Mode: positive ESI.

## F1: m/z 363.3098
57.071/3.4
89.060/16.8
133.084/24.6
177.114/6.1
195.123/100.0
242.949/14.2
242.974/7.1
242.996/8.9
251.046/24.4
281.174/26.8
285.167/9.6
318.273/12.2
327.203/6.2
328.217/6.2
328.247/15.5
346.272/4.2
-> Tentatively 3,6,9,12-Tetraoxatetracosan-1-ol, CCCCCCCCCCCCOCCOCCOCCOCCO or a related isomer (C20H42O5, [M+H]+). Observed at 1.8 min.

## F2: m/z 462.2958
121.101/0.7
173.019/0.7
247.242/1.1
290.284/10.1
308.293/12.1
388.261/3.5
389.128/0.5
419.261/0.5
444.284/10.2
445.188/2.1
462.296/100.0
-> Tentatively the lipid LPE 18:1 (C23H46NO7P, [M+H-H2O]+). This ion alone may not settle the call. (p = 0.55). Observed at 1.8 min.
Peaks:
  462.296 = precursor
  444.284 = C23H43NO5P+ (loss of H2O)
  388.261 = C20H39NO4P+ (loss of C3H6O2)
  308.293 = C20H38NO+
  290.284 = C20H36N+
  247.242 = C18H31+
  121.101 = C9H13+

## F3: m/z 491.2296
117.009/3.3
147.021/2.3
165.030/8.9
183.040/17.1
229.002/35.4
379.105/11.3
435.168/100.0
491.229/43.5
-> Best ion formula, uncertain: C23H41O7P2+. Class: Benzene and substituted derivatives. (p = 0.59). Observed at 1.8 min.
Peaks:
  491.229 = precursor
  435.168 = C19H33O7P2+ (loss of C4H8)
  379.105 = C15H25O7P2+
  229.002 = C5H11O6P2+
  165.030 = C5H10O4P+

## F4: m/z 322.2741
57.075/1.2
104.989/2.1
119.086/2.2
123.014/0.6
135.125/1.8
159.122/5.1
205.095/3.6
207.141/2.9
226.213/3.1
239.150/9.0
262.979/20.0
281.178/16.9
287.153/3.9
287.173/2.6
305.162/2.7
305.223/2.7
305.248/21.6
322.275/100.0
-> Best ion formula, uncertain: C20H36NO2+. Observed at 1.8 min.

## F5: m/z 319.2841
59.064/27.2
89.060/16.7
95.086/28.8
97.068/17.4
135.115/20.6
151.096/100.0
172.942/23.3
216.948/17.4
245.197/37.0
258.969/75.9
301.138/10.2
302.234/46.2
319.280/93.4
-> Best ion formula, uncertain: C18H39O4+. This ion alone may not settle the call. Observed at 1.9 min.

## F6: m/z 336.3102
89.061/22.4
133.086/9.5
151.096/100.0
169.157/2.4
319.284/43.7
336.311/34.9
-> [M+NH4]+ of C18H38O4; probably Triethylene Glycol Monododecyl Ether, CCCCCCCCCCCCOCCOCCOCCO or a near isomer. Class: Organooxygen compounds. (p = 0.70). Observed at 1.9 min.
Chance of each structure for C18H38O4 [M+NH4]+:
  Triethylene Glycol Monododecyl Ether, CCCCCCCCCCCCOCCOCCOCCO 0.70
  2-[2-[2-(10-methylundecoxy)ethoxy]ethoxy]ethanol, CC(C)CCCCCCCCCOCCOCCOCCO 0.06
  2-[2-[2-(3-methylundecoxy)ethoxy]ethoxy]ethanol, CCCCCCCCC(C)CCOCCOCCOCCO 0.05
  2-[2-[2-(9-methylundecoxy)ethoxy]ethoxy]ethanol, CCC(C)CCCCCCCCOCCOCCOCCO 0.04
  2-[2-[2-(5-methylundecoxy)ethoxy]ethoxy]ethanol, CCCCCCC(C)CCCCOCCOCCOCCO 0.03
  something else 0.12
Peaks:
  336.311 = precursor
  319.284 = C18H39O4+ (loss of NH3)
  151.096 = C6H15O4+

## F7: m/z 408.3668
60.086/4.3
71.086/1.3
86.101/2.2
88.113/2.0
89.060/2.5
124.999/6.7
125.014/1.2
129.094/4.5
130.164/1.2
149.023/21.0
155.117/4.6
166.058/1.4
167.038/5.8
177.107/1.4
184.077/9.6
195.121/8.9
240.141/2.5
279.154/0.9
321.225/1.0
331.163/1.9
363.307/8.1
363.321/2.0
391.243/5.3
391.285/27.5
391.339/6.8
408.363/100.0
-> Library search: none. No confident formula. Low-mass fragments fit 89.060 C4H9O2+, 88.113 C5H14N+. Observed at 1.9 min.

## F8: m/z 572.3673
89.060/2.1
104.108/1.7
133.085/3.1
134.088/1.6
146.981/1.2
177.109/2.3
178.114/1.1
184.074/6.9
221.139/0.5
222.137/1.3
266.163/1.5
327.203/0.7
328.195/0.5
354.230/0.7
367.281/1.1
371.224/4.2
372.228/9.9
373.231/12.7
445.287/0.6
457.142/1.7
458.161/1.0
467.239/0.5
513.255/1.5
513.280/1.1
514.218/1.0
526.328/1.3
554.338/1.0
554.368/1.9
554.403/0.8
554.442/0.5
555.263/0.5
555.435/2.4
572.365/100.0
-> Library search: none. No confident formula. Losses from the precursor: C2H6O to 526.328. Low-mass fragments fit 104.108 C5H14NO+, 89.060 C4H9O2+. Commonly read as 89.060 (polyethylene glycol unit), though other structures fit. Observed at 1.9 min.

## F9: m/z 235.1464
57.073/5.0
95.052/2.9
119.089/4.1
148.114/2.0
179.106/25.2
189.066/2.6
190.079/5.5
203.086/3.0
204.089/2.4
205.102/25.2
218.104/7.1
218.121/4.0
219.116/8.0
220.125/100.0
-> Best ion formula, uncertain: C18H19+. Possibly formed in the source. (p = 0.83). Observed at 1.9 min.
Peaks:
  220.125 = C17H16+•
  219.116 = C17H15+ (loss of CH4)
  205.102 = C16H13+ (loss of C2H6)

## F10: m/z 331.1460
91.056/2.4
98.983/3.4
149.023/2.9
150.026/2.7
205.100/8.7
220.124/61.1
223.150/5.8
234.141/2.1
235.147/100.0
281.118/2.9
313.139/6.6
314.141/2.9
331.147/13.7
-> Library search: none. Candidate ion formulas, none certain: C18H23N2O2S+ (score 0.65, explains 71%). If right, neutral C18H22N2O2S, [M+H]+. If C18H23N2O2S+: assigned ions: 313.139 C18H21N2OS+, 235.147 C18H19+. Observed at 1.9 min.

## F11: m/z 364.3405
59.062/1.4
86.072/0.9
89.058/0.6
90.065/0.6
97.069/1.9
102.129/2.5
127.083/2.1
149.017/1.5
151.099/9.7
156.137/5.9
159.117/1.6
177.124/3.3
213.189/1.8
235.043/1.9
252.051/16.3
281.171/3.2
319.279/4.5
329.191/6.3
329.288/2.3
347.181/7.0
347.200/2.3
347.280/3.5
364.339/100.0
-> Best ion formula, uncertain: C20H46NO4+. This spectrum alone may not be enough to confirm it. Observed at 1.9 min.

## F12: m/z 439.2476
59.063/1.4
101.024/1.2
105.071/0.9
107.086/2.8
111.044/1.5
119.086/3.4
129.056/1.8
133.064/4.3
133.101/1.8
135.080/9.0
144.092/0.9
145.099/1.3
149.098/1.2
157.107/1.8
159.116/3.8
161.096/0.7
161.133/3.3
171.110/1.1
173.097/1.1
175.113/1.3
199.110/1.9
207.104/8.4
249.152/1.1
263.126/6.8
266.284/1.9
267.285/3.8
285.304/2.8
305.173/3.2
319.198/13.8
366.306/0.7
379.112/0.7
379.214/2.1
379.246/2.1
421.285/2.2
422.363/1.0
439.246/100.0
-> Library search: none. No confident formula. Low-mass fragments fit 161.133 C12H17+, 159.116 C12H15+, 133.101 C10H13+, 119.086 C9H11+, 111.044 C6H7O2+, 107.086 C8H11+. Observed at 1.9 min.

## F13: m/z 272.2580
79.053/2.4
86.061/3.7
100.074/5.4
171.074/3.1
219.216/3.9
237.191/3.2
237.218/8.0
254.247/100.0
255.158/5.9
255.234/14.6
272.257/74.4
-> Best ion formula, uncertain: C16H34NO2+. This spectrum alone may not be enough to confirm it. (p = 0.69). Observed at 1.9 min.
Peaks:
  272.257 = precursor
  254.247 = C16H32NO+ (loss of H2O)

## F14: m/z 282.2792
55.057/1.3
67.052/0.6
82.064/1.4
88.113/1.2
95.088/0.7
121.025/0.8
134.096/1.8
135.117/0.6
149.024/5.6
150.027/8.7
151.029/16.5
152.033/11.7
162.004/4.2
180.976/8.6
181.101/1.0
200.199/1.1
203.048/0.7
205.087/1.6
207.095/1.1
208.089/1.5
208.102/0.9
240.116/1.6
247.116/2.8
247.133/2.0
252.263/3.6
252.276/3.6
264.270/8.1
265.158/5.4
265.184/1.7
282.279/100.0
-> Best ion formula, uncertain: C18H36NO+. Observed at 1.9 min.

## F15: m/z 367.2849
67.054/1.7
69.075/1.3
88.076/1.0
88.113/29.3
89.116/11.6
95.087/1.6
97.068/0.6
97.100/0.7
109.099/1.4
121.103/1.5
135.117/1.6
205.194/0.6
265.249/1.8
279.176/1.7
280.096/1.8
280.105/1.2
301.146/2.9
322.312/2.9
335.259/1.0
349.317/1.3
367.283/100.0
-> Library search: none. No confident formula. Low-mass fragments fit 135.117 C10H15+, 88.113 C5H14N+, 67.054 C5H7+. Observed at 2.0 min.

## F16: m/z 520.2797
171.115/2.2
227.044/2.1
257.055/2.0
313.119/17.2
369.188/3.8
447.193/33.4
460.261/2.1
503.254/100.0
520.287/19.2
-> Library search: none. Candidate ion formulas, none certain: C30H38N3O5+ (score 0.37, explains 75%); C27H42N3O5S+ (score 0.25, explains 80%). Losses from the precursor: NH3 to 503.254. Observed at 2.0 min.

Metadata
Source: Mus musculus
This injection: time: 16 weeks of age; strain: C57BL/6; material: sciatic nerve; treatment: high-fat diet plus streptozotocin
Dataset: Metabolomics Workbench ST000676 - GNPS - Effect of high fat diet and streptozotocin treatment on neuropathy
